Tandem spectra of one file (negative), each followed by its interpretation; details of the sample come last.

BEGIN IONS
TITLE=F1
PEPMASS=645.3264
59.0137 6 C2H3O2-
78.9591 23 O3P-
85.0655 2
96.9695 3
152.9958 90 C3H6O5P-
255.2331 92 C16H31O2-
293.2120 2
315.0487 7 C9H16O10P-
389.0844 2
645.3269 100 C28H54O14P- (precursor)
END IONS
Tentatively the lipid LPI 18:0 (C27H53O12P, [M+HCOO]-). Energy setting: 27.5.

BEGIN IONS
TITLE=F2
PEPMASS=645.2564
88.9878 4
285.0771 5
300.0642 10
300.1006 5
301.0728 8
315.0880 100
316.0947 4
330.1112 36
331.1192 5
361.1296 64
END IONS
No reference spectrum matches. Formula candidates: C33H41O13- (score 0.56, explains 94%). The first would be C33H42O13 as [M-H]-. If C33H41O13-: peaks explained: 361.1296 C19H21O7-, 331.1192 C18H19O6-, 315.0880 C17H15O6-, 301.0728 C16H13O6-, 285.0771 C16H13O5-. Energy setting: 27.5.

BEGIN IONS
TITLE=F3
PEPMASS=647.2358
59.0138 6 C2H3O2-
89.0244 4 C3H5O3-
110.0009 18
125.0244 7 C6H5O3-
137.0244 4
151.0400 2
169.0138 5 C7H5O5-
181.0510 12 C9H9O4-
182.0586 100 C9H10O4-•
195.0302 4
197.0821 63 C10H13O4-
225.0409 5 C10H9O6-
246.0537 12 C13H10O5-•
257.0667 23 C11H13O7-
261.0773 4 C14H13O5-
291.0876 4
423.1300 4
END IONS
Best ion formula, uncertain: C32H39O14-. Energy setting: 27.5.

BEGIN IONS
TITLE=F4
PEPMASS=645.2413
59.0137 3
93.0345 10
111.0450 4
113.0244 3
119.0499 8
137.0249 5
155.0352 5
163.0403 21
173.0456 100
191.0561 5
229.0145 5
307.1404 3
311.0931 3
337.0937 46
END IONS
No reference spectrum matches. Formula candidates: C29H41O16- (score 0.80, explains 98%). If C29H41O16-: main product ions: 337.0937 C16H17O8-, 191.0561 C7H11O6-, 173.0456 C7H9O5-, 163.0403 C9H7O3-, 155.0352 C7H7O4-, 137.0249 C7H5O3-, 119.0499 C8H7O-, 93.0345 C6H5O-. Energy setting: 27.5.

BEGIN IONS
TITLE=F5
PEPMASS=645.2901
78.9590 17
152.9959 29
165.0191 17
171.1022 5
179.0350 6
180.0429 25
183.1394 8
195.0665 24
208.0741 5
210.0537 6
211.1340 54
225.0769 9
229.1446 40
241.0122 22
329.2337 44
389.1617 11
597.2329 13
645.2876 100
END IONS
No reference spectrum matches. Formula candidates: C27H50O15P- (score 0.50, explains 96%). Energy setting: 27.5.

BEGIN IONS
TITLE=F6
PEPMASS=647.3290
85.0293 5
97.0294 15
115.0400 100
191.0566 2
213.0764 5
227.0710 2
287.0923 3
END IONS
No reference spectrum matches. Formula candidates: C31H51O14- (score 0.86, explains 100%). If C31H51O14-: peaks explained: 213.0764 C10H13O5-, 115.0400 C5H7O3-, 97.0294 C5H5O2-, 85.0293 C4H5O2-. Energy setting: 27.5.

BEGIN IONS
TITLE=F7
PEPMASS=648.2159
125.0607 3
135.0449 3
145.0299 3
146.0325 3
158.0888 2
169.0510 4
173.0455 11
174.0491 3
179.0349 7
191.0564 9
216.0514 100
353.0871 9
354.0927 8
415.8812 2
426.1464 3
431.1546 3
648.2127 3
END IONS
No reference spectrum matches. Formula candidates: C27H38NO17- (score 0.62, explains 79%). If C27H38NO17-: assigned ions: 353.0871 C16H17O9-, 216.0514 C8H10NO6-, 191.0564 C7H11O6-, 179.0349 C9H7O4-, 173.0455 C7H9O5-. Energy setting: 27.5.

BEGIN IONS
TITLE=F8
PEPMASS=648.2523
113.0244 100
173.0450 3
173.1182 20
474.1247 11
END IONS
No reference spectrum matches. Formula candidates: C28H42NO16- (score 0.74, explains 100%). If C28H42NO16-: peaks explained: 474.1247 C19H24NO13-, 173.1182 C9H17O3-, 113.0244 C5H5O3-. Energy setting: 27.5.

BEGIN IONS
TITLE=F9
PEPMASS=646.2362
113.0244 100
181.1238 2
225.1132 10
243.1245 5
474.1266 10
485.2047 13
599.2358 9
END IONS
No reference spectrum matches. Formula candidates: C28H40NO16- (score 0.81, explains 100%). If C28H40NO16-: main product ions: 485.2047 C23H33O11-, 474.1266 C19H24NO13-, 243.1245 C12H19O5-, 225.1132 C12H17O4-, 113.0244 C5H5O3-. Energy setting: 27.5.

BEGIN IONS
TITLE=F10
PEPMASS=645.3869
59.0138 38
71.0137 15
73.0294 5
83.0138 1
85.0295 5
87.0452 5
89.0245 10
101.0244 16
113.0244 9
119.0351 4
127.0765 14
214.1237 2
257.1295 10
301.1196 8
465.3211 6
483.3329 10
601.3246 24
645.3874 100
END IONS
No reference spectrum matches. Formula candidates: C34H53N4O8- (score 0.33, explains 98%). Mass differences fit C6H10O5 to 483.3329. Small ions: 127.0765 C7H11O2-, 119.0351 C4H7O4-, 113.0244 C5H5O3-, 101.0244 C4H5O3-, 89.0245 C3H5O3-, 87.0452 C4H7O2-, 85.0295 C4H5O2-, 73.0294 C3H5O2-, 71.0137 C3H3O2-, 59.0138 C2H3O2-. Energy setting: 27.5.

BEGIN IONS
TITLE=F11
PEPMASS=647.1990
67.0189 2
85.0295 4 C4H5O2-
87.0088 5 C3H3O3-
93.0345 21 C6H5O-
111.0450 4 C6H7O2-
129.0195 2
134.0374 5
135.0454 13 C8H7O2-
161.0243 22 C9H5O3-
173.0456 12 C7H9O5-
179.0351 8 C9H7O4-
191.0563 100 C7H11O6-
193.0507 8 C10H9O4-
279.0876 42 C14H15O6-
367.1038 50 C17H19O9-
END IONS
Best ion formula, uncertain: C31H35O15-. Energy setting: 27.5.

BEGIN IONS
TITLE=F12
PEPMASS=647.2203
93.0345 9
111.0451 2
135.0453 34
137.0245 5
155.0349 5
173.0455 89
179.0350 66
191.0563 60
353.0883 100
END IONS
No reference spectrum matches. Formula candidates: C28H39O17- (score 0.85, explains 96%). If C28H39O17-: main product ions: 353.0883 C16H17O9-, 191.0563 C7H11O6-, 179.0350 C9H7O4-, 173.0455 C7H9O5-, 155.0349 C7H7O4-, 137.0245 C7H5O3-, 135.0453 C8H7O2-, 93.0345 C6H5O-. Energy setting: 27.5.

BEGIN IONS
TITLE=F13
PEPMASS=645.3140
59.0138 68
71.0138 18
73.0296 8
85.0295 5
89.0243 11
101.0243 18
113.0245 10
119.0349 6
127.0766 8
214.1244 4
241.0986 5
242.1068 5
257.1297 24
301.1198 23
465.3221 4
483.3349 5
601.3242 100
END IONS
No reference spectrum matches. Formula candidates: C32H45N4O10- (score 0.12, explains 98%). Mass differences fit CO2 to 601.3242. Small ions: 127.0766 C7H11O2-, 113.0245 C5H5O3-, 101.0243 C4H5O3-, 89.0243 C3H5O3-, 73.0296 C3H5O2-, 71.0138 C3H3O2-, 59.0138 C2H3O2-. Energy setting: 27.5.

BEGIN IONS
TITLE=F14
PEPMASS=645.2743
59.0138 44 C2H3O2-
71.0138 1
83.0502 16 C5H7O-
89.0067 18 C3H5OS-
102.9858 4 C3H3O2S-
115.0220 2 C5H7OS-
127.0401 28 C6H7O3-
129.0559 7 C6H9O3-
325.0242 1
331.0469 1
409.2206 4 C26H33O2S-
437.2694 3 C28H37O4-
469.2426 10 C28H37O4S-
481.2563 1
499.2533 7
511.2702 1
645.2755 100 C34H45O10S- (precursor)
END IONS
Best ion formula, uncertain: C34H45O10S-. Energy setting: 27.5.
Structure candidates for C34H46O10S [M-H]-, most likely first: CSC(=O)CC12OC(C(C)C(=O)C3(O)CC4C5C(OC(C)=O)CC6=CC(=O)C=CC6(C)C5CCC4(C)O3)CC(C)(O1)C(C)(C)O2 (0.35) | something else (0.65)

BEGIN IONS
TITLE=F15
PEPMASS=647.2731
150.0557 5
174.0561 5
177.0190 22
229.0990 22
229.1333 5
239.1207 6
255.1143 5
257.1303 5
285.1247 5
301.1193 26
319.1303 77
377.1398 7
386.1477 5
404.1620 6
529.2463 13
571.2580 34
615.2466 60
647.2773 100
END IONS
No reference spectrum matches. Formula: undetermined. Mass differences fit CH4O to 615.2466. Energy setting: 27.5.

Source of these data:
Organism listed for the study: Coptis chinensis
Mass spectrometer: Q Exactive
Project: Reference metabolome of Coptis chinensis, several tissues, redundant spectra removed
